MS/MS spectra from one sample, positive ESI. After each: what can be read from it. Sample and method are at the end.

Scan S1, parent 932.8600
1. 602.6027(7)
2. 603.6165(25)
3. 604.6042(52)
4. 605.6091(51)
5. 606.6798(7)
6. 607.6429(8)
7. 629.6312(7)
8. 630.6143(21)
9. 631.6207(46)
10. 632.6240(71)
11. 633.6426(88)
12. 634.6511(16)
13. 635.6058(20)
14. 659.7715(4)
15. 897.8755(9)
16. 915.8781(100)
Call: Ion formula probably C59H114NO6+. This scan alone may not settle the call. It comes off at 71.8 min.

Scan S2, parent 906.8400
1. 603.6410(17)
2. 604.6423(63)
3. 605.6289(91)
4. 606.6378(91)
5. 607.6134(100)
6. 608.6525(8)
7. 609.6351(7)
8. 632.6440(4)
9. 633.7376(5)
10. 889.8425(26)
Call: Ion formula probably C57H110NO6+. The selected precursor is its M+2 isotope peak. It comes off at 71.8 min.

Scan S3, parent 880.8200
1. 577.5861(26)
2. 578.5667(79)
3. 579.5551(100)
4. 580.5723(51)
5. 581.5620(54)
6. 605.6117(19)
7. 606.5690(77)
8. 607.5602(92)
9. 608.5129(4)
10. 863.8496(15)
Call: Ion formula probably C55H108NO6+. The selected precursor is its M+2 isotope peak. It comes off at 71.8 min.

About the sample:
Species: Mus musculus
MS platform: LTQ Orbitrap Velos
Preparation in this study: MPLEx chloroform/methanol extraction of homogenized lung; lipid (organic) phase analyzed by LC-MS/MS on LTQ Orbitrap Velos, positive mode.
Study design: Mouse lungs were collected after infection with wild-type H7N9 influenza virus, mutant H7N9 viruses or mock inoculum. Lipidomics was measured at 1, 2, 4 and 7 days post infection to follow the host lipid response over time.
Time: 4 days
Treatment: mock infection (PBS)
Method: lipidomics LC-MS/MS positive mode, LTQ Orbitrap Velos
Material: lung
Dataset: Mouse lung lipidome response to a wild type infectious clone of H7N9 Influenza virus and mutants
